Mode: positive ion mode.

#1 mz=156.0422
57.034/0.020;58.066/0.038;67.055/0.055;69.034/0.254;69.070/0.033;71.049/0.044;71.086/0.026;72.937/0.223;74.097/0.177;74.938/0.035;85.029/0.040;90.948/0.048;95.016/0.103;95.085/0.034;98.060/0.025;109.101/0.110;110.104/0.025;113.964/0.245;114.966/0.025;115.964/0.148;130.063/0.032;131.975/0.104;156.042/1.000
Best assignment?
Precursor loses H3PO4 to 58.066. By mass alone: 85.029 C4H5O2+, 58.066 C3H8N+, 57.034 C3H5O+. No confident formula. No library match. Retention 231 s.

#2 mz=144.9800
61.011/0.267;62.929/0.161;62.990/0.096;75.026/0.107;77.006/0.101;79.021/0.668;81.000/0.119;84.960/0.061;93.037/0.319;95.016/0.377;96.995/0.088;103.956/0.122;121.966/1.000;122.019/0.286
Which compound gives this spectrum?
Likely inorganic or metal-containing ion. A better scan would help confirm this. Confidence 0.78. Retention 234 s.

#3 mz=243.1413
67.055/0.057 C5H7+;77.006/0.069 C2H5OS+;79.054/0.034 C6H7+;81.070/0.034 C6H9+;91.054/0.031 C7H7+;95.016/0.497 C2H7O2S+;95.086/0.048 C7H11+;98.051/0.039;107.086/0.046 C8H11+;140.011/0.031;157.083/0.033;225.132/0.137 C13H21OS+;226.183/0.037;243.141/1.000 precursor
What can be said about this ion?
Tentative composition C13H23O2S+. Confidence 0.82. Retention 241 s.

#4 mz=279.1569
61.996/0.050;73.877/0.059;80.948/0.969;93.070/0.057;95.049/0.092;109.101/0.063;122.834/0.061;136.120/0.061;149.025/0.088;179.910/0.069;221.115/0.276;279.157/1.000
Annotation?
By mass alone: 109.101 C8H13+, 95.049 C6H7O+, 93.070 C7H9+. No confident formula. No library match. Retention 220 s.

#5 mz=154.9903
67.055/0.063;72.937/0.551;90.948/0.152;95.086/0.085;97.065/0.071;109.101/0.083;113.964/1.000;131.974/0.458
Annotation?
Likely inorganic or metal-containing ion. Confidence 0.80. Retention 211 s.

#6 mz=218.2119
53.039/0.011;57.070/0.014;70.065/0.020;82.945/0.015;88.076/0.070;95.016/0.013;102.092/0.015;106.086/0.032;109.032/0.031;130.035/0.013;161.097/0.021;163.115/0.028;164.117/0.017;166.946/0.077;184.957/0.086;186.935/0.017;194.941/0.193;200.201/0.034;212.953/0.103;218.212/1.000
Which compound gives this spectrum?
Ion formula C12H28NO2+; adduct and structure open. Retention 213 s.

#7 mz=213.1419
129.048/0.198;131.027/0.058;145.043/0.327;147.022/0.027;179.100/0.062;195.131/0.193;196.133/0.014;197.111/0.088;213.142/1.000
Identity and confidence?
Likely inorganic or metal-containing ion. A better scan would help confirm this. Confidence 0.78. Retention 223 s.

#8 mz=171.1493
55.055/0.061 C4H7+;56.965/0.041;71.049/0.055 C4H7O+;72.045/0.560 C3H6NO+;83.086/0.172 C6H11+;89.071/0.729 C3H9N2O+;95.016/0.075;111.081/0.055 C7H11O+;130.967/0.086;148.977/0.259;156.093/0.047;171.149/1.000 precursor
Identity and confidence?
C9H19N2O+; most likely C9H18N2O as [M+H]+. No structure assigned. Confidence 0.88. Retention 225 s.
Possible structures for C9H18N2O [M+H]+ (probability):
  3-Cyclohexyl-1,1-dimethylurea, CN(C)C(=O)NC1CCCCC1 0.27
  not listed 0.73

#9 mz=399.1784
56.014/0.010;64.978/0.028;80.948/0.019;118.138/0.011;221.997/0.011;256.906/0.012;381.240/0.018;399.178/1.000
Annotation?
Tentative composition C21H28NaO6+. A better scan would help confirm this. Retention 246 s.

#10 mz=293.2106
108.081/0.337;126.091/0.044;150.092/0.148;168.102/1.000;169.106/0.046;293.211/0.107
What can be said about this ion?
Ion formula C18H29O3+; adduct and structure open. Some main peaks are unassigned, so the spectrum may be mixed. Retention 244 s.

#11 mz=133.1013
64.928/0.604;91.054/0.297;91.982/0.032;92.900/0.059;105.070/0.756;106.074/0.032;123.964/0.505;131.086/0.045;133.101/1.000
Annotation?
Ion formula C10H13+; adduct and structure open. Retention 199 s.

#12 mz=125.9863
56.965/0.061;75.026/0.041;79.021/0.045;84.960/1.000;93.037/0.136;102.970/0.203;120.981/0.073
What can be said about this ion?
Likely calcium adduct ion: CaC3H4NO2+. Confidence 0.65. Retention 235 s.

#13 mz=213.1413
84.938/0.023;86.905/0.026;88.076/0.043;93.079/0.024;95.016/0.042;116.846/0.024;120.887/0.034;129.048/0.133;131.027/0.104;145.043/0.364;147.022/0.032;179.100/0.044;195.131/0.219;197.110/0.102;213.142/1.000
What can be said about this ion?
Precursor loses H2O to 195.131. No confident formula. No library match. Retention 202 s.

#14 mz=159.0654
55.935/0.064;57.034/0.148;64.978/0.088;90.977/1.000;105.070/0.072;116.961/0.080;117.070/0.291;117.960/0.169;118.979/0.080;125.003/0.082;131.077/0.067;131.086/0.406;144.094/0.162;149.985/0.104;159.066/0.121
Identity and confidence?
Tentative composition C7H11O4+. A better scan would help confirm this. Retention 238 s.

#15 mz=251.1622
57.070/0.024 C4H9+;63.884/0.019;89.060/0.033;112.126/0.026;185.210/0.025;191.104/0.034 C10H16NaO2+;229.076/0.029;251.162/1.000 precursor
What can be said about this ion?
C13H24NaO3+; most likely C13H24O3 as [M+Na]+. No structure assigned. Confidence 0.70. Retention 213 s.
Possible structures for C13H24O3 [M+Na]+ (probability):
  CC1CCC(C(C)C)C2(C1)OCC(CO)O2 0.41
  not listed 0.59

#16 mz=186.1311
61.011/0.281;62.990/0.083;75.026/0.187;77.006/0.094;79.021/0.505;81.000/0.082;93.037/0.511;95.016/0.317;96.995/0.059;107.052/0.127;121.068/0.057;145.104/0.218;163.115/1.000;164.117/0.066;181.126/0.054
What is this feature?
Tentative composition C10H20NS+. A better scan would help confirm this. Some main peaks are unassigned, so the spectrum may be mixed. Retention 241 s.

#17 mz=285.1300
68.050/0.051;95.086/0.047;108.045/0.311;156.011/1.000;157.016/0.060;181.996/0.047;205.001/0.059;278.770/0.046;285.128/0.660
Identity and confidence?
By mass alone: 68.050 C4H6N+. No confident formula. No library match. Retention 193 s.

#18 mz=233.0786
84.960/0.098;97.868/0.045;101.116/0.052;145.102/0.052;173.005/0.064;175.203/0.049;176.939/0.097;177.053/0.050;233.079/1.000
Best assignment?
Ion formula C11H14NaO4+; adduct and structure open. A better scan would help confirm this. Retention 205 s.

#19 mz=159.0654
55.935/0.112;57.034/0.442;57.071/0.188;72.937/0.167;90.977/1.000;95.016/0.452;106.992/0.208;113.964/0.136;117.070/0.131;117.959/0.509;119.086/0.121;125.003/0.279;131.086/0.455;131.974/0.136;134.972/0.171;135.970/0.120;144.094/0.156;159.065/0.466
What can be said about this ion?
Tentative composition C7H11O4+. A better scan would help confirm this. Retention 216 s.

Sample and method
Organism or sample type: Rattus
Acquired on: Q Exactive
Preparation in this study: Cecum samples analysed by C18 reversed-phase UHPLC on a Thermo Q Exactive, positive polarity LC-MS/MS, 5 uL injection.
Run type: standard
Material: standard mix
Method: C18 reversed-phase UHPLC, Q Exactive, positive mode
Dataset: SEED - Rat Cecum
